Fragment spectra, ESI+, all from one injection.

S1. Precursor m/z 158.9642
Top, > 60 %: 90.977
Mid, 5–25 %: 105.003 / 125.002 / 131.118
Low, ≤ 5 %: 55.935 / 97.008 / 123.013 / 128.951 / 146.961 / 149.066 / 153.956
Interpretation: Likely inorganic or metal-containing ion. A better scan would help confirm this. Confidence 0.78. Retention 1.4 min.

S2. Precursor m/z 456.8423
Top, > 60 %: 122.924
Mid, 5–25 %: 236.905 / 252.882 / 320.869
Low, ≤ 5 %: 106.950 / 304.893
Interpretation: Likely inorganic or metal-containing ion. Confidence 0.80. Retention 1.4 min.

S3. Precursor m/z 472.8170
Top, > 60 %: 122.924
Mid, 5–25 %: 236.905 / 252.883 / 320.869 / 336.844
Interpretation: Likely inorganic or metal-containing ion. Confidence 0.80. Retention 1.4 min.

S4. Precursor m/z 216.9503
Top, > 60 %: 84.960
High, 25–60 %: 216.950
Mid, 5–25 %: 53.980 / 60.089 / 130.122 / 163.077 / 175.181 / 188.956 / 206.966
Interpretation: Likely inorganic or metal-containing ion. A better scan would help confirm this. Confidence 0.78. Retention 1.4 min.

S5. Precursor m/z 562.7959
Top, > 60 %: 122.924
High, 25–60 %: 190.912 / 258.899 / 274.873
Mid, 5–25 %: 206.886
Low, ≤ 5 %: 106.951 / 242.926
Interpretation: Likely inorganic or metal-containing ion. Confidence 0.80. Retention 1.4 min.

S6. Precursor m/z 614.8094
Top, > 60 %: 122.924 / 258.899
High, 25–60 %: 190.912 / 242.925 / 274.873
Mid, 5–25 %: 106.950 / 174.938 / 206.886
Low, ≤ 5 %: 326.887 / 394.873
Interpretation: Likely inorganic or metal-containing ion. Confidence 0.80. Retention 1.4 min.

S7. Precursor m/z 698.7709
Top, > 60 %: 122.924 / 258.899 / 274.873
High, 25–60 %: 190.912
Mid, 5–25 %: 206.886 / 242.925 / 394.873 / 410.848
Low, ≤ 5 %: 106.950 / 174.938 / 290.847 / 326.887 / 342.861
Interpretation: Likely inorganic or metal-containing ion. Confidence 0.80. Retention 1.4 min.

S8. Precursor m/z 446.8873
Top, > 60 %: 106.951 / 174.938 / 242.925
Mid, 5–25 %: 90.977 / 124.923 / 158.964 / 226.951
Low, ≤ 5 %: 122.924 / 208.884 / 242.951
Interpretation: Likely inorganic or metal-containing ion. Confidence 0.80. Retention 1.4 min.

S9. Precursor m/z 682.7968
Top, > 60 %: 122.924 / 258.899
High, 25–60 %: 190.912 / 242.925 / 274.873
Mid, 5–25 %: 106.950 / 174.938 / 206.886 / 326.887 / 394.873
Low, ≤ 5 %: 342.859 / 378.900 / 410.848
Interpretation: Likely inorganic or metal-containing ion. Confidence 0.80. Retention 1.4 min.

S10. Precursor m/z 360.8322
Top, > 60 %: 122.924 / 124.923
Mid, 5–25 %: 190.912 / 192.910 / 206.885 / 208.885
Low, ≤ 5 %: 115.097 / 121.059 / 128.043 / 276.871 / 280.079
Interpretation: Likely inorganic or metal-containing ion. Confidence 0.80. Retention 1.4 min.

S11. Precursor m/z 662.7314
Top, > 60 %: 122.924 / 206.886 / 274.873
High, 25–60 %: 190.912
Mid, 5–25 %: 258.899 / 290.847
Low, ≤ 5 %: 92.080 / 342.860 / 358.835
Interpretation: Likely inorganic or metal-containing ion. Confidence 0.80. Retention 1.4 min.

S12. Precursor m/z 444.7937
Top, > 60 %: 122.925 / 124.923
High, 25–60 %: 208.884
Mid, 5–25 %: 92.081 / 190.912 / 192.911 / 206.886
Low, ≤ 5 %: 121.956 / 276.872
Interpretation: Likely inorganic or metal-containing ion. Confidence 0.80. Retention 1.4 min.

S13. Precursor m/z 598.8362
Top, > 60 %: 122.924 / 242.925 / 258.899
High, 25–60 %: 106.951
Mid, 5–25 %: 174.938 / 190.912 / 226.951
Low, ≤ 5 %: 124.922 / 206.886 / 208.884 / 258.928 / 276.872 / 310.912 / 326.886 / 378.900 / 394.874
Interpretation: Likely inorganic or metal-containing ion. Confidence 0.80. Retention 1.4 min.

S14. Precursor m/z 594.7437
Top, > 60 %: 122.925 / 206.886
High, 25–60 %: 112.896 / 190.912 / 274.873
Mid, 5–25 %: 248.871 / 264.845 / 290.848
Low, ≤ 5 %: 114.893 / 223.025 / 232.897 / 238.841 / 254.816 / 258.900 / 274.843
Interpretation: Likely inorganic or metal-containing ion. Confidence 0.80. Retention 1.4 min.

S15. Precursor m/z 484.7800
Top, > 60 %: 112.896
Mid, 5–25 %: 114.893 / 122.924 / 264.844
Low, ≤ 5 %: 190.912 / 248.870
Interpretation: Likely inorganic or metal-containing ion. Confidence 0.80. Retention 1.5 min.

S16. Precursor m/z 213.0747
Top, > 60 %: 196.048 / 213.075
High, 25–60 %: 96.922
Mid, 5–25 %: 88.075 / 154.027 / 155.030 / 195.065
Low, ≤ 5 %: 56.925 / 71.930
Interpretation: Neutral losses: NH3 to 196.048, H2O to 195.065. [M+K]+ of C6H14N4O2; best candidate, uncertain: Arginine, NC(N)=NCCCC(N)C(=O)O. Another ion of the same compound would help confirm this. Confidence 0.65. Retention 1.5 min.

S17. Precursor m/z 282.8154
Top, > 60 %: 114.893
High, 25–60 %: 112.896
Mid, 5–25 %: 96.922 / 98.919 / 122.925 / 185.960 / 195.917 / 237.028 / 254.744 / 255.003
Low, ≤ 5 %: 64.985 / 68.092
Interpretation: Likely inorganic or metal-containing ion. Confidence 0.80. Retention 1.5 min.

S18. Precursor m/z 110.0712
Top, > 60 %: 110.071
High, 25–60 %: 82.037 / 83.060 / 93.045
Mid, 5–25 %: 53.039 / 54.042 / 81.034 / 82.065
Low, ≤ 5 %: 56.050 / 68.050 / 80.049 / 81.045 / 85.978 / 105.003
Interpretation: Neutral losses: NH3 to 93.045, HCN to 83.060. Ion C5H8N3+, likely [M+H]+ of C5H7N3; structure open. Retention 1.5 min.

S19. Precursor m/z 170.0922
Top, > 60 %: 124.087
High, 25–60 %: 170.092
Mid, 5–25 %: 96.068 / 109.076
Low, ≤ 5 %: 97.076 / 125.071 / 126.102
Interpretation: Neutral losses: CH2O2 to 124.087. [M+H]+ of C7H11N3O2, probably 1-Methyl-L-histidine, Cn1cnc(CC(N)C(=O)O)c1. Confidence 0.79. Retention 1.5 min.
Structure candidates for C7H11N3O2 [M+H]+, most likely first: 1-Methyl-L-histidine, Cn1cnc(CC(N)C(=O)O)c1, p=79%; 3-methylhistidine, Cn1cncc1CC(N)C(=O)O, p=4%; none of these, p=17%

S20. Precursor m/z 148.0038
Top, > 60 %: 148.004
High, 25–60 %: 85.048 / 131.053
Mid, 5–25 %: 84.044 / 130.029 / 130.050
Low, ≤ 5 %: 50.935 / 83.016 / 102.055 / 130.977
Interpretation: Composition C2H7NNaO3S+; not identified further. Retention 1.5 min.

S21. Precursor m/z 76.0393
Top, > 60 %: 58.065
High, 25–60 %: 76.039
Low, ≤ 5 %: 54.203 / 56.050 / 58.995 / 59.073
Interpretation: Composition C2H6NO2+; not identified further. A better scan would help confirm this. Some main peaks are unassigned, so the spectrum may be mixed. Retention 1.5 min.

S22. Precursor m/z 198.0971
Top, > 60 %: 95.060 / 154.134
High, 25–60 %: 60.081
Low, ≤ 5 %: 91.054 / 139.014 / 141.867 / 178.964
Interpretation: Tentative composition C6H16NO6+. Another ion of the same compound would help confirm this. Some main peaks are unassigned, so the spectrum may be mixed. Retention 1.5 min.

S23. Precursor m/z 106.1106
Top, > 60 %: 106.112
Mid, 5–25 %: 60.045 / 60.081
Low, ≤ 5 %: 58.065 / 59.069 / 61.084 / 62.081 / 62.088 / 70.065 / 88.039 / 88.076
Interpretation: Small ions: 60.081 C3H10N+. No confident formula. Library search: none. Retention 1.6 min.

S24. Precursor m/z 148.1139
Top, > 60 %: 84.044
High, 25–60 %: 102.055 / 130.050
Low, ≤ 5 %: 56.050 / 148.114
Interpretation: No confident formula. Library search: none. Retention 1.6 min.

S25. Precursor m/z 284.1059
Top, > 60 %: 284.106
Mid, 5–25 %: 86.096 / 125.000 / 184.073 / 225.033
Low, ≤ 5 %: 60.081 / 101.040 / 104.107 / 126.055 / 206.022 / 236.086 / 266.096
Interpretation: Neutral losses: H2O to 266.096, C3H9N to 225.033. Small ions: 126.055 C6H8NO2+, 104.107 C5H14NO+, 86.096 C5H12N+, 60.081 C3H10N+. Commonly read as 104.107 (choline), though other structures fit. No confident formula. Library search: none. Retention 1.6 min.

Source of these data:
Organism: Homo sapiens
Preparation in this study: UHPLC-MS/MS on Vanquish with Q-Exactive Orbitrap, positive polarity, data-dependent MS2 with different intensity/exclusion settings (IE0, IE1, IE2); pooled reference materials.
This injection: method: LC-MS/MS positive, data-dependent MS2 setting IE1; material: breast milk
Title: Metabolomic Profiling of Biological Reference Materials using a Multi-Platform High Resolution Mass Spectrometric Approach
